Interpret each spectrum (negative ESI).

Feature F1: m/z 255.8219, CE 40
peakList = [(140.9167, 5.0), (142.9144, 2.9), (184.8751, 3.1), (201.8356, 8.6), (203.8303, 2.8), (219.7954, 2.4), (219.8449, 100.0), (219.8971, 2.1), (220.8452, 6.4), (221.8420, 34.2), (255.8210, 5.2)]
Likely inorganic or metal-containing ion. (p = 0.80). Elutes at 3.1 min.

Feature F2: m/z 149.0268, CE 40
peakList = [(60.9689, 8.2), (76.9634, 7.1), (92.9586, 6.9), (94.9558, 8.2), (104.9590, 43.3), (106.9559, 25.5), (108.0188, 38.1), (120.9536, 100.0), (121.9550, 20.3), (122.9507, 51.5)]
Likely inorganic or metal-containing ion. (p = 0.80) The spectrum may be mixed. Elutes at 3.0 min.

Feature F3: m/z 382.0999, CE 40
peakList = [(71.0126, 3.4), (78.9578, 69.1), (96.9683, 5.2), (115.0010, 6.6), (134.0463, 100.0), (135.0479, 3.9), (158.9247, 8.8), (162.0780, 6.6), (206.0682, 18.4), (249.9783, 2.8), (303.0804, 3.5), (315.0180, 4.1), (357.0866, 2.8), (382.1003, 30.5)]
Tentatively S-N6-succinyladenosine, O=C(O)CC(Nc1ncnc2c1ncn2C1OC(CO)C(O)C1O)C(=O)O (C14H17N5O8, [M-H]-). (p = 0.68) The spectrum may be mixed. Elutes at 3.1 min.
Ranked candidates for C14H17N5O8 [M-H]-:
  S-N6-succinyladenosine, O=C(O)CC(Nc1ncnc2c1ncn2C1OC(CO)C(O)C1O)C(=O)O: 0.68
  none of these: 0.32
Peaks:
  134.0463 = C5H4N5-
  162.0780 = C7H8N5-
  206.0682 = C10H10N2O3-•
  382.1003 = C14H16N5O8- precursor

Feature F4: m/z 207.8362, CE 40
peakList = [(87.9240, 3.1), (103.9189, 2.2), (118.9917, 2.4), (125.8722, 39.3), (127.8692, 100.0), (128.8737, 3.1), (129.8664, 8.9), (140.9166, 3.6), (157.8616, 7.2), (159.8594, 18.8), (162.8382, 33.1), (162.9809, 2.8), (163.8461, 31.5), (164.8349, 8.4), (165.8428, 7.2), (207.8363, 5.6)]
Likely inorganic or metal-containing ion. (p = 0.80). Elutes at 3.1 min.

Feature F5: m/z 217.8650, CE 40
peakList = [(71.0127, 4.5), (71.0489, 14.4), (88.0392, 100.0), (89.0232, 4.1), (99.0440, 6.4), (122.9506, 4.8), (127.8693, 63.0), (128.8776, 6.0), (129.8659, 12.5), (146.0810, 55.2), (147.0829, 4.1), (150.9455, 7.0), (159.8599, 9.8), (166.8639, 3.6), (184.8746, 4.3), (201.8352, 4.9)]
Likely inorganic or metal-containing ion. (p = 0.80) The spectrum may be mixed. Elutes at 2.9 min.

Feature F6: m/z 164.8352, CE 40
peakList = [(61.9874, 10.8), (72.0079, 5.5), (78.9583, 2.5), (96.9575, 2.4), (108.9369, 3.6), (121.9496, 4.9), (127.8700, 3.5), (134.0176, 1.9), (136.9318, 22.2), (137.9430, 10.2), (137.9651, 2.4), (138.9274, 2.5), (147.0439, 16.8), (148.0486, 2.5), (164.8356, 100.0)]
Likely inorganic or metal-containing ion. (p = 0.80) The spectrum may be mixed. Elutes at 3.0 min.

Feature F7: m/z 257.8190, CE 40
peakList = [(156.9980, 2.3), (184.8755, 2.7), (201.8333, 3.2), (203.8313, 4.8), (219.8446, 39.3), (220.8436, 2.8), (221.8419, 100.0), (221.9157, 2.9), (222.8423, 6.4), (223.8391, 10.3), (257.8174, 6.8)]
Likely inorganic or metal-containing ion. (p = 0.80). Elutes at 3.1 min.

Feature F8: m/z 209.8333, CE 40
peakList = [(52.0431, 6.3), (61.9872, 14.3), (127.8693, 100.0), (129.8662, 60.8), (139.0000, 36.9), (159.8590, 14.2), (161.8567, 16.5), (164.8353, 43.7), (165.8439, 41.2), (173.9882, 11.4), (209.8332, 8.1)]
Likely inorganic or metal-containing ion. (p = 0.80). Elutes at 3.1 min.

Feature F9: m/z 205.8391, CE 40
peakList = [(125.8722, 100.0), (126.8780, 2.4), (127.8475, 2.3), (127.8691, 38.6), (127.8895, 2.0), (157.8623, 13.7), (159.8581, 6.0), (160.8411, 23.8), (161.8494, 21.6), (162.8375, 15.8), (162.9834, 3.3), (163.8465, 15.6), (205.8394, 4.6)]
Likely inorganic or metal-containing ion. (p = 0.80). Elutes at 3.0 min.

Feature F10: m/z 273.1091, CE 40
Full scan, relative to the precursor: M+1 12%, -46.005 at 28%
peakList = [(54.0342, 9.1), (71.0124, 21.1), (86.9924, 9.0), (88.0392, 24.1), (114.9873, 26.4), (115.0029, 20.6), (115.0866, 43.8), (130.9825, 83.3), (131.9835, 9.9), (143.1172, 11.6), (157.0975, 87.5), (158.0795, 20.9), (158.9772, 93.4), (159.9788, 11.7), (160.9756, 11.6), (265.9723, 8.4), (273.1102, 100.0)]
No formula scored well. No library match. Elutes at 2.9 min.

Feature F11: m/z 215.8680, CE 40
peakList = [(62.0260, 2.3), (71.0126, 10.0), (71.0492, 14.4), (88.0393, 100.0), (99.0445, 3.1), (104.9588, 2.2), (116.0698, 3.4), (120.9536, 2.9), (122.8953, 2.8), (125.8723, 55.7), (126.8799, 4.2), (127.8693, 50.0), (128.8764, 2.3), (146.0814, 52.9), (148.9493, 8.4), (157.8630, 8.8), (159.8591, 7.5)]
Likely inorganic or metal-containing ion. (p = 0.80). Elutes at 2.8 min.

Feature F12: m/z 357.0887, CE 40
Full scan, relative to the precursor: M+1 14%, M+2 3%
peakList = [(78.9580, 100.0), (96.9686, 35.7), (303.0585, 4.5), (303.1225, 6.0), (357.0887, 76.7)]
[M-H]- of C11H23N2O7PS; a weak lead is Phosphopantetheine, CC(C)(COP(=O)(O)O)C(O)C(=O)NCCC(=O)NCCS or something close to it. (p = 0.53). Elutes at 2.8 min.
Ranked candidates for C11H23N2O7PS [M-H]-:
  Phosphopantetheine, CC(C)(COP(=O)(O)O)C(O)C(=O)NCCC(=O)NCCS: 0.32
  CC(C)(CO)C(OP(=O)(O)O)C(=O)NCCC(=O)NCCS: 0.06
  none of these: 0.62
Peaks:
  78.9580 = O3P-
  96.9686 = H2O4P-
  357.0887 = C11H22N2O7PS- precursor

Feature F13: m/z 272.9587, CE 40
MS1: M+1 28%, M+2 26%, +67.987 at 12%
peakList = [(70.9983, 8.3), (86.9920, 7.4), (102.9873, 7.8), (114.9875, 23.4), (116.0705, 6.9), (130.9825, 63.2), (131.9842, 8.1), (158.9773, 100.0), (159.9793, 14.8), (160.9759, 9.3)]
Likely inorganic or metal-containing ion. (p = 0.80). Elutes at 3.2 min.

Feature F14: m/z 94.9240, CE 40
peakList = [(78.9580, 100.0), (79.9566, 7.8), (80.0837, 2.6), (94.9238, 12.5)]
Likely inorganic or metal-containing ion. This scan alone may not settle the call. (p = 0.78). Elutes at 3.0 min.

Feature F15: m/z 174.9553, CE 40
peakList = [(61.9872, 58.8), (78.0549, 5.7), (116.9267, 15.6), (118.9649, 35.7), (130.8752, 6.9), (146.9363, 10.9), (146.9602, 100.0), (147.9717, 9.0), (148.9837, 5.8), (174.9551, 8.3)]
Likely inorganic or metal-containing ion. (p = 0.80). Elutes at 3.1 min.

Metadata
Species: Homo sapiens
MS platform: Thermo Q Exactive HF-X Orbitrap
Study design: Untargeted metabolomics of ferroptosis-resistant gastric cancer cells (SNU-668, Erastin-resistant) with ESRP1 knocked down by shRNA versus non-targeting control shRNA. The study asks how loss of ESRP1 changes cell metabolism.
Preparation in this study: Cells quenched in liquid nitrogen, ground and extracted with methanol:water 4:1 with internal standards, ultrasonicated, centrifuged; reversed-phase UPLC (HSS T3) with Q Exactive HF-X, positive and negative ion modes.
Genotype: non-targeting control shRNA
Method: negative ion mode
Strain: SNU-668 Erastin-resistant
Material: gastric cancer cells
Project: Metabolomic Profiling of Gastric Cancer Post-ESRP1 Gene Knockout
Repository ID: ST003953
